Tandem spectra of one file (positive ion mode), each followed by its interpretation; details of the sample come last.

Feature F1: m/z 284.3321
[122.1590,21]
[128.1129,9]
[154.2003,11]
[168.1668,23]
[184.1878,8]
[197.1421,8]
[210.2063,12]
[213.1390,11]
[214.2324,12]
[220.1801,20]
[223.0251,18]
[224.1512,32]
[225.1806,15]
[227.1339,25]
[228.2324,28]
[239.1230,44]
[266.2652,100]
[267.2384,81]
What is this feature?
Tentative composition C19H42N+. A better scan would help confirm this. Some main peaks are unassigned, so the spectrum may be mixed. Observed at 2562 s.

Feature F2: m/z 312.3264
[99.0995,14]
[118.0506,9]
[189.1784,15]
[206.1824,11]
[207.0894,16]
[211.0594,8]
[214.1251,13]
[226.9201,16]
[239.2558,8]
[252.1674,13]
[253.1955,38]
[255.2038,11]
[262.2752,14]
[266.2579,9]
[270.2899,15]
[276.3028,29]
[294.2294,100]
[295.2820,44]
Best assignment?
Tentative composition C20H42NO+. A better scan would help confirm this. Some main peaks are unassigned, so the spectrum may be mixed. Observed at 2508 s.

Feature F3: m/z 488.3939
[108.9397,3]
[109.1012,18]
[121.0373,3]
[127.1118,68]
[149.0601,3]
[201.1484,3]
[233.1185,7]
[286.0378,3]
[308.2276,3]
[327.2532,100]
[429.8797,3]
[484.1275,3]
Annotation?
Assigned ions: 327.2532 C19H35O4+, 233.1185 C14H17O3+, 127.1118 C8H15O+, 109.1012 C8H13+. Tentative composition C27H54NO6+. Observed at 2500 s.

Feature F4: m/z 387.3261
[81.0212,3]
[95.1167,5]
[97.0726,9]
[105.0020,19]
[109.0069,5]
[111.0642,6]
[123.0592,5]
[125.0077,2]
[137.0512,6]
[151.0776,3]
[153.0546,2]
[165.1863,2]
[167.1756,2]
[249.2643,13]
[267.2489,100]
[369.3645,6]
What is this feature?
Ion formula C26H43O2+; adduct and structure open. A better scan would help confirm this. Some main peaks are unassigned, so the spectrum may be mixed. Observed at 2597 s.

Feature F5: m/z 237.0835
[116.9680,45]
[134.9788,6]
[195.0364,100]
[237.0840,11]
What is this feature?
Likely calcium adduct ion: CaC8H21O3S+. Observed at 2487 s.

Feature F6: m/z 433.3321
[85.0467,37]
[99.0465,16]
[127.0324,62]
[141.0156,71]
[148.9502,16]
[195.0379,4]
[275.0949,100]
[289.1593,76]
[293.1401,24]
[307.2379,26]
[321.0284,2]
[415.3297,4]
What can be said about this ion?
Tentative composition C27H45O4+. A better scan would help confirm this. Some main peaks are unassigned, so the spectrum may be mixed. Observed at 2550 s.

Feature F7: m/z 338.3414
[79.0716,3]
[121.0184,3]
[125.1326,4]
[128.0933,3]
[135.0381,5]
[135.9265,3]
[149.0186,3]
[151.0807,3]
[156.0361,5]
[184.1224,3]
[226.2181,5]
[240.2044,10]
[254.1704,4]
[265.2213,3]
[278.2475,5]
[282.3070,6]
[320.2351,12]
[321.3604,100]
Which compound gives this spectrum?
Ion formula C22H44NO+; adduct and structure open. A better scan would help confirm this. Some main peaks are unassigned, so the spectrum may be mixed. Observed at 2521 s.

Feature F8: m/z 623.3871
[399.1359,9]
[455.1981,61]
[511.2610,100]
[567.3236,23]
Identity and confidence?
Neutral losses: C4H8 to 567.3236. Ranked ion formulas (unconfirmed): C45H51O2+ 0.24. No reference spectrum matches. Observed at 2550 s.

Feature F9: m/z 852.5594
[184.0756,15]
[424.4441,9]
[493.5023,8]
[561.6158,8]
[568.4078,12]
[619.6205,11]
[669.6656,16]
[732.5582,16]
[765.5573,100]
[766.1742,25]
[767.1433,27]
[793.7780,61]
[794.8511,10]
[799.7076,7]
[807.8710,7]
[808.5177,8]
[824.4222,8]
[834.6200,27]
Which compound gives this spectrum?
Tentative composition C43H83NO13P+. Another ion of the same compound would help confirm this. Some main peaks are unassigned, so the spectrum may be mixed. Observed at 2584 s.

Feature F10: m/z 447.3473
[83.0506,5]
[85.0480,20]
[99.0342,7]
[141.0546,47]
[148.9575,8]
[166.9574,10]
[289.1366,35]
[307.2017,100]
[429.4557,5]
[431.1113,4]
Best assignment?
Tentative composition C28H47O4+. A better scan would help confirm this. Some main peaks are unassigned, so the spectrum may be mixed. Observed at 2595 s.

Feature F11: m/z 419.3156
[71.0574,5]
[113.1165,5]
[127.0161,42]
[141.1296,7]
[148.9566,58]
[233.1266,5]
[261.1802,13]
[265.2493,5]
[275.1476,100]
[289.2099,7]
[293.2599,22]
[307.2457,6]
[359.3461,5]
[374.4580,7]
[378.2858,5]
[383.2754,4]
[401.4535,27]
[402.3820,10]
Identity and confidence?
Ion formula C26H43O4+; adduct and structure open. A better scan would help confirm this. Some main peaks are unassigned, so the spectrum may be mixed. Observed at 2480 s.

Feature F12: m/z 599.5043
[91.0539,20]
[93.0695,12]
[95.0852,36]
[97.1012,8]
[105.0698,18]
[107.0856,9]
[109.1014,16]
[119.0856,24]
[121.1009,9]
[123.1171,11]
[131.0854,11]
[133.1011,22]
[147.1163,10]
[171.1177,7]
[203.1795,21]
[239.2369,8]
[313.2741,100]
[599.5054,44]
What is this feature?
Tentative composition C39H67O4+. Observed at 2542 s.

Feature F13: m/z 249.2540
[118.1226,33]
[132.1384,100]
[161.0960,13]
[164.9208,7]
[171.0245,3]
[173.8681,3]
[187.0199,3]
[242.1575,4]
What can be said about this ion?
Fragments with one fitting formula: 132.1384 C7H18NO+, 118.1226 C6H16NO+. No formula scored well. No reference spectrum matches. Observed at 2502 s.

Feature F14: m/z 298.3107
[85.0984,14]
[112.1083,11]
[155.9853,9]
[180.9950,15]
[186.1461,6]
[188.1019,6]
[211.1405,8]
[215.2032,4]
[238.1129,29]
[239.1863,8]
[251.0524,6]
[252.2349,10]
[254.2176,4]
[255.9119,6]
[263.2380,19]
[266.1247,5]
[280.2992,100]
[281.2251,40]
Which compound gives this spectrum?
Neutral losses: H2O to 280.2992. C19H40NO+; most likely C19H39NO as [M+H]+. No structure assigned. Some main peaks are unassigned, so the spectrum may be mixed. Observed at 2493 s.

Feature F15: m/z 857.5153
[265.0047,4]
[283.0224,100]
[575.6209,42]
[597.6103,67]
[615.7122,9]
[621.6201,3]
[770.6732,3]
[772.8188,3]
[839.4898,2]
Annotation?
Ion formula C43H79NaO13P+; adduct and structure open. A better scan would help confirm this. Some main peaks are unassigned, so the spectrum may be mixed. Observed at 2527 s.

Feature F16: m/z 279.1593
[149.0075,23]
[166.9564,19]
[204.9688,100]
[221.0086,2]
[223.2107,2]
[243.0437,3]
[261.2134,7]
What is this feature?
Ion formula C16H23O4+; adduct and structure open. A better scan would help confirm this. Some main peaks are unassigned, so the spectrum may be mixed. Observed at 2598 s.

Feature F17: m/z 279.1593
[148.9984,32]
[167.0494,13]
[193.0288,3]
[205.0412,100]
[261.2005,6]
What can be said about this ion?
Ion formula C16H23O4+; adduct and structure open. A better scan would help confirm this. Some main peaks are unassigned, so the spectrum may be mixed. Observed at 2534 s.

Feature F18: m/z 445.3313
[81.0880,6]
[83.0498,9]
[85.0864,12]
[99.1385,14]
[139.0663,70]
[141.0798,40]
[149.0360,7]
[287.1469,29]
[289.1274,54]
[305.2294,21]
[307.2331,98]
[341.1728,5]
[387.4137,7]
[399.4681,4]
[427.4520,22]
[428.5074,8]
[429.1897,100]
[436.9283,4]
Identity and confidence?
Tentative composition C28H45O4+. A better scan would help confirm this. Some main peaks are unassigned, so the spectrum may be mixed. Observed at 2568 s.

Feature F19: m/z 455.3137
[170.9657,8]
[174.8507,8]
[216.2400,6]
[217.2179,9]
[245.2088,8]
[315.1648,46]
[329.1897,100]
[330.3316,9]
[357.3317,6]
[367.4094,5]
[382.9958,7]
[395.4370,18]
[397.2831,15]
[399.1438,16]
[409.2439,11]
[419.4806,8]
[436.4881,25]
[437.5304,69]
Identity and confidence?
Tentative composition C27H44NaO4+. A better scan would help confirm this. Observed at 2523 s.

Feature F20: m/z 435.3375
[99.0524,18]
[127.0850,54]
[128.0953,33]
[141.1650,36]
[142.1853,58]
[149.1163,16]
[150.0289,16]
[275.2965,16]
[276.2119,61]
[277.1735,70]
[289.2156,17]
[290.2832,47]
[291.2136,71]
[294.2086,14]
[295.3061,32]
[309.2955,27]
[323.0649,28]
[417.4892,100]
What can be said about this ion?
Fragments with one fitting formula: 150.0289 C6H4N3O2+, 149.1163 C7H17O3+. No formula scored well. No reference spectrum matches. Observed at 2574 s.

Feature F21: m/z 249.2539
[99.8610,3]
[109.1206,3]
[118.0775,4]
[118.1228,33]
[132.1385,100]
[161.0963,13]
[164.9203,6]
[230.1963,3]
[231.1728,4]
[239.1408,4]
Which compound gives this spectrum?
Fragments with one fitting formula: 132.1385 C7H18NO+, 118.1228 C6H16NO+. No formula scored well. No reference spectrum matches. Observed at 2574 s.

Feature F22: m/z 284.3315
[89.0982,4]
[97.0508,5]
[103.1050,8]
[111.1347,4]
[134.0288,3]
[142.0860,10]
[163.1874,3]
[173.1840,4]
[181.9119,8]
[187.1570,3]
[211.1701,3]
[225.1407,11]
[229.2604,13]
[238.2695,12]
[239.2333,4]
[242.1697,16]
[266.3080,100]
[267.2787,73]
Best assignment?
Tentative composition C19H42N+. Some main peaks are unassigned, so the spectrum may be mixed. Observed at 2496 s.

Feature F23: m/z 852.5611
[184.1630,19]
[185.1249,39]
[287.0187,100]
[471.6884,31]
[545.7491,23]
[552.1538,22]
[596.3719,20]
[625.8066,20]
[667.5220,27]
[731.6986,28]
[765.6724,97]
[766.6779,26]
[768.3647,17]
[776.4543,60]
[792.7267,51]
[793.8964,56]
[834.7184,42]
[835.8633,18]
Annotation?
Tentative composition C43H83NO13P+. Another ion of the same compound would help confirm this. Some main peaks are unassigned, so the spectrum may be mixed. Observed at 2520 s.

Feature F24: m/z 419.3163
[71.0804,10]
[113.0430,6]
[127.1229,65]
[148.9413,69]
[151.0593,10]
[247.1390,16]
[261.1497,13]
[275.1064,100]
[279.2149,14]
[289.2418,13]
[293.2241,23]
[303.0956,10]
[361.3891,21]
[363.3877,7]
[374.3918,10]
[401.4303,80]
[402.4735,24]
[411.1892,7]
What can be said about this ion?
Ion formula C26H43O4+; adduct and structure open. A better scan would help confirm this. Some main peaks are unassigned, so the spectrum may be mixed. Observed at 2547 s.

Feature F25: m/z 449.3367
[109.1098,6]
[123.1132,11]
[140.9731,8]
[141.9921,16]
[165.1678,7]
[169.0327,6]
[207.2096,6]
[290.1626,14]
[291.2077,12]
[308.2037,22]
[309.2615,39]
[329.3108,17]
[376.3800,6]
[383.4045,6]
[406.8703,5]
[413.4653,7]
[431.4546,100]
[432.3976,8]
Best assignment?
Tentative composition C26H45N2O4+. A better scan would help confirm this. Some main peaks are unassigned, so the spectrum may be mixed. Observed at 2588 s.

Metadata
Organism or sample type: Homo sapiens
Instrument: LTQ Orbitrap Velos
Time: 0 h
Material: primary lung fibroblasts
Method: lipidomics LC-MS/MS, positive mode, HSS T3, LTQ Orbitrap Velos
Treatment: mock infection (no virus)
Title: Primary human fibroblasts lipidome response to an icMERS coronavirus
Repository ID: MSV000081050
